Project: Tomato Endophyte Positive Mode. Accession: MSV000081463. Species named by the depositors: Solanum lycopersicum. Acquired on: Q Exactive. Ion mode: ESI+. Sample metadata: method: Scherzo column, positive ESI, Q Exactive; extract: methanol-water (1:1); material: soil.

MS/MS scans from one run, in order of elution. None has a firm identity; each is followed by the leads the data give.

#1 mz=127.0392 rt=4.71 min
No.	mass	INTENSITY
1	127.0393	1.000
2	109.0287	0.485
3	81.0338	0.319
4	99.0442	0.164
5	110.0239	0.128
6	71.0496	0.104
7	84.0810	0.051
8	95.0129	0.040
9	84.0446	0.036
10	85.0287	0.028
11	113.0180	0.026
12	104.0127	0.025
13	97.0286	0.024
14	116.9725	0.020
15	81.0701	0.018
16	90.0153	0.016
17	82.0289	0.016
Precursor loses H2O to 109.0287, CO to 99.0442, CH2O2 to 81.0338. Low-mass fragments fit 109.0287 C6H5O2+, 99.0442 C5H7O2+, 97.0286 C5H5O2+, 95.0129 C5H3O2+, 85.0287 C4H5O2+, 81.0338 C5H5O+, 71.0496 C4H7O+. No formula scored well. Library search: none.

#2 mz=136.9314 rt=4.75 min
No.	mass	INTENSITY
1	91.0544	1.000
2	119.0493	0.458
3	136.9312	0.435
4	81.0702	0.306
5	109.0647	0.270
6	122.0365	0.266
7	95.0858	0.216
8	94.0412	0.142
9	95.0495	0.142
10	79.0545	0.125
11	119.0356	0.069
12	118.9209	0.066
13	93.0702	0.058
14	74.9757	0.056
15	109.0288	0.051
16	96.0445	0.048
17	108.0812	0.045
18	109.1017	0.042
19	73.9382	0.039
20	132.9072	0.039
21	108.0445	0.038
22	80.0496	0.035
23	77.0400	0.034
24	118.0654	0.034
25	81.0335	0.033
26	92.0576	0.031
No formula scored well. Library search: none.

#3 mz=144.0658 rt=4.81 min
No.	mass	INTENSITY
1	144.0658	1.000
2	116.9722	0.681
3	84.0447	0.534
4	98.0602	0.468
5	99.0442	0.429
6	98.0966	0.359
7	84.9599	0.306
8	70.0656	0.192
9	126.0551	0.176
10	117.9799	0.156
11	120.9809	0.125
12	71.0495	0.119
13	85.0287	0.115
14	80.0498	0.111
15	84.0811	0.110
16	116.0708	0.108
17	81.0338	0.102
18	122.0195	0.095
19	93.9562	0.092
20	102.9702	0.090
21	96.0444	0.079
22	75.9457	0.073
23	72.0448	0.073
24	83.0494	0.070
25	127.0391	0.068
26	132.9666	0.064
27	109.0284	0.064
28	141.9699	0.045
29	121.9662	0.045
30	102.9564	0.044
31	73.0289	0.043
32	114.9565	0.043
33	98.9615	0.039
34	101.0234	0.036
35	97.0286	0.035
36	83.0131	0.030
Composition C6H10NO3+; not identified further. May be an in-source fragment.
Peaks: 70.0656 C4H8N+ loss of C2H2O3; 71.0495 C4H7O+ loss of C2H3NO2; 72.0448 C3H6NO+ loss of C3H4O2; 73.0289 C3H5O2+ loss of C3H5NO; 80.0498 C5H6N+ loss of CH2O2 + H2O; 81.0338 C5H5O+ loss of CH5NO2; 83.0131 C4H3O2+ loss of C2H7NO; 83.0494 C5H7O+ loss of CH3NO2; 84.0447 C4H6NO+ loss of C2H4O2; 85.0287 C4H5O2+ loss of C2H5NO; 96.0444 C5H6NO+ loss of CH4O2; 97.0286 C5H5O2+ loss of CH5NO; 98.0602 C5H8NO+ loss of CH2O2; 99.0442 C5H7O2+ loss of CH3NO; 101.0234 C4H5O3+ loss of C2H5N; 109.0284 C6H5O2+ loss of H2O + NH3; 116.0708 C5H10NO2+ loss of CO; 126.0551 C6H8NO2+ loss of H2O; 127.0391 C6H7O3+ loss of NH3; 144.0658 precursor

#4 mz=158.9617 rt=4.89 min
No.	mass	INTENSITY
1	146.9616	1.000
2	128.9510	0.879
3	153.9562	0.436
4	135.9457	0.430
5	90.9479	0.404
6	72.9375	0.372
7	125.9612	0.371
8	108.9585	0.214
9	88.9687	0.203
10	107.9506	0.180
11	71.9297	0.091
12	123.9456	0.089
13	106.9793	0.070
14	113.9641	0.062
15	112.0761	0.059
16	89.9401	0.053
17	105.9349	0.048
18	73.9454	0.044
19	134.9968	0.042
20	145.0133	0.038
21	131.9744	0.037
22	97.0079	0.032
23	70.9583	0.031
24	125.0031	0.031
Reads as inorganic or metal-containing ion.

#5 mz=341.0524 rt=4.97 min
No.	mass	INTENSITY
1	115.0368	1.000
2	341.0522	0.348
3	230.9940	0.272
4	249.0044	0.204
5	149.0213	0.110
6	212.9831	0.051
[M+Na]+ of C9H18O10S; probably O=S(=O)(O)CC1OC(OCC(O)CO)C(O)C(O)C1O or a near isomer. Likely class: Glycerolipids.
Peaks: 115.0368 C3H8NaO3+; 249.0044 C6H10NaO7S+ loss of C3H8O3; 341.0522 precursor
Candidates for C9H18O10S [M+Na]+, with the chance of each: O=S(=O)(O)CC1OC(OCC(O)CO)C(O)C(O)C1O: 71%; O=S(=O)(O)CC1OC(OC(CO)CO)C(O)C(O)C1O: 13%; none of these: 16%

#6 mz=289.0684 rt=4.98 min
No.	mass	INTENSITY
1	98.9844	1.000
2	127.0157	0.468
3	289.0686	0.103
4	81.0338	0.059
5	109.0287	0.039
Ion C8H18O9P+, likely [M+H]+ of C8H17O9P; structure open.
Peaks: 81.0338 C5H5O+; 98.9844 H4O4P+; 127.0157 C2H8O4P+; 289.0686 precursor
Candidates for C8H17O9P [M+H]+, with the chance of each: ethyl (2,3,4,5,6-pentahydroxycyclohexyl) hydrogen phosphate, CCOP(=O)(O)OC1C(O)C(O)C(O)C(O)C1O: 46%; none of these: 54%

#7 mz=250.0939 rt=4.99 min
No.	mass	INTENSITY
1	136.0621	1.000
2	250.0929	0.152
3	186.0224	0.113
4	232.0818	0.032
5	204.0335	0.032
Composition C10H12N5O3+; not identified further.
Peaks: 136.0621 C5H6N5+; 250.0929 precursor
Candidates, with the chance of each: Adenosine, Nc1ncnc2c1ncn2C1OC(CO)C(O)C1O as [M+H-H2O]+: 30%; Nc1ncnc2c1ncn2C1OC(CO)=CC1O as [M+H]+: 7%; 5-(6-aminopurin-9-yl)-3-hydroxyoxolane-2-carbaldehyde, Nc1ncnc2c1ncn2C1CC(O)C(C=O)O1 as [M+H]+: 5%; none of these: 58%

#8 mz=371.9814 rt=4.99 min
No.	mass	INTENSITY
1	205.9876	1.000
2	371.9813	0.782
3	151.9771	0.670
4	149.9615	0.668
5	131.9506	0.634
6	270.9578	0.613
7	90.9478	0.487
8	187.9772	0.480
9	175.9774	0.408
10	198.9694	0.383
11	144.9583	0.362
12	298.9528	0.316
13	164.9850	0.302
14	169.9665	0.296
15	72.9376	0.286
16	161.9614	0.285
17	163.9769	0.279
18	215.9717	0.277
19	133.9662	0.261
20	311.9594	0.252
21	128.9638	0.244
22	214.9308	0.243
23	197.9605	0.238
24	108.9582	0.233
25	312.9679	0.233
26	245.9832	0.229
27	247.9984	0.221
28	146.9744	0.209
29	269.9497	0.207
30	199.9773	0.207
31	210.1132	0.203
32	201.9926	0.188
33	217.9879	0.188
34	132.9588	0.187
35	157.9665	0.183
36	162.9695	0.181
Reads as inorganic or metal-containing ion.
